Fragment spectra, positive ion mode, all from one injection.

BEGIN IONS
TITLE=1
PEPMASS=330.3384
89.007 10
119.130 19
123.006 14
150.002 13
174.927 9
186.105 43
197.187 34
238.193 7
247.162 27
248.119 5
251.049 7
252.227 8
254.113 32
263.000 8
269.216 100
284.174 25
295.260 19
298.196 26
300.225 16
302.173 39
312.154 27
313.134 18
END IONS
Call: Best ion formula, uncertain: C20H44NO2+. This scan alone may not settle the call. Much of the strong signal is not assigned to this ion. Observed at 0.1 min.

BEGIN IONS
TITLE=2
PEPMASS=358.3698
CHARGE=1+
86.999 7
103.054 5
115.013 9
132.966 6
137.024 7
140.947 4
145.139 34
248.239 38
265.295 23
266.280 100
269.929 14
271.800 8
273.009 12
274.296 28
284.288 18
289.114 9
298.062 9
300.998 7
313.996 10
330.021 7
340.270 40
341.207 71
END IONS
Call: Best ion formula, uncertain: C22H48NO2+. This scan alone may not settle the call. Much of the strong signal is not assigned to this ion. Observed at 0.1 min.

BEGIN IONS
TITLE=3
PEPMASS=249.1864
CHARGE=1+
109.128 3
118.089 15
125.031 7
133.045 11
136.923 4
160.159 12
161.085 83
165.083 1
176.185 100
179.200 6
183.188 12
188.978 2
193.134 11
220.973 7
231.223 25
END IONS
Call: The ion is C16H25O2+. This scan alone may not settle the call. Much of the strong signal is not assigned to this ion. Observed at 0.2 min.

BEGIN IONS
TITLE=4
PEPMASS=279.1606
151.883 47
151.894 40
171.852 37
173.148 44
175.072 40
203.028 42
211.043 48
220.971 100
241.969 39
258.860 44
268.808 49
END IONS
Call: Best ion formula, uncertain: C16H23O4+. This scan alone may not settle the call. Observed at 0.2 min.

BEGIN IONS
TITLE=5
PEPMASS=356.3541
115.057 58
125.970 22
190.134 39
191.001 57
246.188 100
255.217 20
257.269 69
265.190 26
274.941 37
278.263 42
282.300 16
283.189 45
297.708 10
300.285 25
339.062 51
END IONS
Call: Best ion formula, uncertain: C22H46NO2+. Much of the strong signal is not assigned to this ion. Observed at 0.2 min.

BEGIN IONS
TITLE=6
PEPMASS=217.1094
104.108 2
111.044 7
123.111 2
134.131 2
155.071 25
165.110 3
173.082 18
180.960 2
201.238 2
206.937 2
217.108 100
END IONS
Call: By mass alone: 155.071 C8H11O3+. Formula: undetermined. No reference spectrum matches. Observed at 0.3 min.

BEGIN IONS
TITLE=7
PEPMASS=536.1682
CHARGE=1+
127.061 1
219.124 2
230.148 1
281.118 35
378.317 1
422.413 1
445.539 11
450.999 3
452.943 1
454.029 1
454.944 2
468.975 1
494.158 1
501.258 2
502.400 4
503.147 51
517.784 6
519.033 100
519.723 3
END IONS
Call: Reads as siloxane background ion. This scan alone may not settle the call. Estimated probability 0.88. Observed at 0.4 min.

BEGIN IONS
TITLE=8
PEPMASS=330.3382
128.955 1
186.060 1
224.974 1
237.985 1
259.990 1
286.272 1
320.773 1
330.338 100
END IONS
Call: Best ion formula, uncertain: C20H44NO2+. Observed at 0.4 min.

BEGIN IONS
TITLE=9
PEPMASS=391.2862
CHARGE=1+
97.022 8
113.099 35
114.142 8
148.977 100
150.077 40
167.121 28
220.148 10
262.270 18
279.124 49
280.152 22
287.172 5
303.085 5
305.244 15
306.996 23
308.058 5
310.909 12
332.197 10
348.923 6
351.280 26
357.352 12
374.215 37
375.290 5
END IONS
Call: Best ion formula, uncertain: C24H39O4+. This scan alone may not settle the call. Much of the strong signal is not assigned to this ion. Observed at 0.5 min.

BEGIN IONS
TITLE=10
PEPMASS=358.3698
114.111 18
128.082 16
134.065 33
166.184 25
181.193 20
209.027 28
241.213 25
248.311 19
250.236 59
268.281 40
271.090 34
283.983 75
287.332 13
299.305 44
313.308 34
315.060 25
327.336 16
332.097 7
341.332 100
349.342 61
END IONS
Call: Best ion formula, uncertain: C22H48NO2+. Much of the strong signal is not assigned to this ion. Observed at 0.6 min.

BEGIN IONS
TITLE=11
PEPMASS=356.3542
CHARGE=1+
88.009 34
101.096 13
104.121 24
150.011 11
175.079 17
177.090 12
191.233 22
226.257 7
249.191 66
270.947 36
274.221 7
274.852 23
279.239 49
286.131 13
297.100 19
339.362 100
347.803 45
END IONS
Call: Best ion formula, uncertain: C22H46NO2+. This scan alone may not settle the call. Much of the strong signal is not assigned to this ion. Observed at 0.8 min.

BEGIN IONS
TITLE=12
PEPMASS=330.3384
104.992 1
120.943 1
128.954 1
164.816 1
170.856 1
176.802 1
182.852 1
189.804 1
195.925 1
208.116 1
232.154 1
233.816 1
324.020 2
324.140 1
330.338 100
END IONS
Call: Best ion formula, uncertain: C20H44NO2+. This scan alone may not settle the call. Observed at 0.8 min.

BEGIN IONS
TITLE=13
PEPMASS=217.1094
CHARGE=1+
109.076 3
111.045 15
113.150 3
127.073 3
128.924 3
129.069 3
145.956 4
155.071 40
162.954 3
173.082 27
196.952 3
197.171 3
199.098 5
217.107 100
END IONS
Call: By mass alone: 173.082 C8H13O4+, 155.071 C8H11O3+, 111.045 C6H7O2+, 109.076 C6H9N2+. Formula: undetermined. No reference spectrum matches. Observed at 0.8 min.

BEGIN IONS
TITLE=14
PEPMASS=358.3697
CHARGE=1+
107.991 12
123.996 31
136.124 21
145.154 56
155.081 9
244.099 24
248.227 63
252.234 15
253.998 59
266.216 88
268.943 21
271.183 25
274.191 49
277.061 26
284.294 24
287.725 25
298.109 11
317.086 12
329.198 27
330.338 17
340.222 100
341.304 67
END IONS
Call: Best ion formula, uncertain: C22H48NO2+. This scan alone may not settle the call. Much of the strong signal is not assigned to this ion. Observed at 1.0 min.

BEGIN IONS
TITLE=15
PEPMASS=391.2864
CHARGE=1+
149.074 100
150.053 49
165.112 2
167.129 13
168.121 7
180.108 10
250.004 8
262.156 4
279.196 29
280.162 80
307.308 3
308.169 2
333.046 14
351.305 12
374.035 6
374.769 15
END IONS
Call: Best ion formula, uncertain: C24H39O4+. This scan alone may not settle the call. Much of the strong signal is not assigned to this ion. Observed at 1.1 min.

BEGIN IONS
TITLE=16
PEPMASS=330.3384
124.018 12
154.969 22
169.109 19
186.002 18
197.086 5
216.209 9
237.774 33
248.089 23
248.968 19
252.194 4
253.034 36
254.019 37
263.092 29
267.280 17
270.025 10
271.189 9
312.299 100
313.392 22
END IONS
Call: Best ion formula, uncertain: C20H44NO2+. This scan alone may not settle the call. Much of the strong signal is not assigned to this ion. Observed at 1.1 min.

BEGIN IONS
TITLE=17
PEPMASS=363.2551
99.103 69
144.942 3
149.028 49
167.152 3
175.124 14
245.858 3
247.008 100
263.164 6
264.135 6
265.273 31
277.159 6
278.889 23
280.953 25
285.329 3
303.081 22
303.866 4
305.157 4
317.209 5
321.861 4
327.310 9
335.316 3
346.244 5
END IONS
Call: Best ion formula, uncertain: C22H35O4+. This scan alone may not settle the call. Much of the strong signal is not assigned to this ion. Observed at 1.2 min.

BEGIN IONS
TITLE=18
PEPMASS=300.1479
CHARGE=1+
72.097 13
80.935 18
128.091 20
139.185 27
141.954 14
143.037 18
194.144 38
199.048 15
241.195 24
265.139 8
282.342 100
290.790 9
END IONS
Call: Best ion formula, uncertain: C14H23ClN3O2+. This scan alone may not settle the call. Much of the strong signal is not assigned to this ion. Observed at 1.3 min.

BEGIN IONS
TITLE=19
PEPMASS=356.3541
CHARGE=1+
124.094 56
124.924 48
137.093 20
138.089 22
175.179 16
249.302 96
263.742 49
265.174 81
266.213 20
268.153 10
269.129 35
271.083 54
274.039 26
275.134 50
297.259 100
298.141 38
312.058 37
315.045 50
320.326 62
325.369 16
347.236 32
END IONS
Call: Best ion formula, uncertain: C22H46NO2+. Much of the strong signal is not assigned to this ion. Observed at 1.3 min.

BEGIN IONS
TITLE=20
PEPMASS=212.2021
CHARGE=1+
124.096 76
141.164 31 C10H21+ (C3H5NO lost)
151.166 7
153.153 100
170.156 11
177.190 14
END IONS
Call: Best ion formula, uncertain: C13H26NO+. This scan alone may not settle the call. Estimated probability 0.62. Observed at 1.4 min.

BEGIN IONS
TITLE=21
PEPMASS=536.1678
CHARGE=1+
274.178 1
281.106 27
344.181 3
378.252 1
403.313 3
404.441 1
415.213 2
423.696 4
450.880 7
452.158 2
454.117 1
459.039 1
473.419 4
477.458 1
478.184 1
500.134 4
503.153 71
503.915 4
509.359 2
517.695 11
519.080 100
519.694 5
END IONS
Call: Reads as siloxane background ion. This scan alone may not settle the call. Estimated probability 0.93. Observed at 1.4 min.

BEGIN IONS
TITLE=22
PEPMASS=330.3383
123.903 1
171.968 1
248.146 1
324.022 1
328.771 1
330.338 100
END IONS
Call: Best ion formula, uncertain: C20H44NO2+. Observed at 1.7 min.

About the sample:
Source: Homo sapiens
MS platform: LTQ Orbitrap Velos
Sample: strain: HEK293T; treatment: viral protein orf9c plasmid; material: cells; time: 48 h
Title: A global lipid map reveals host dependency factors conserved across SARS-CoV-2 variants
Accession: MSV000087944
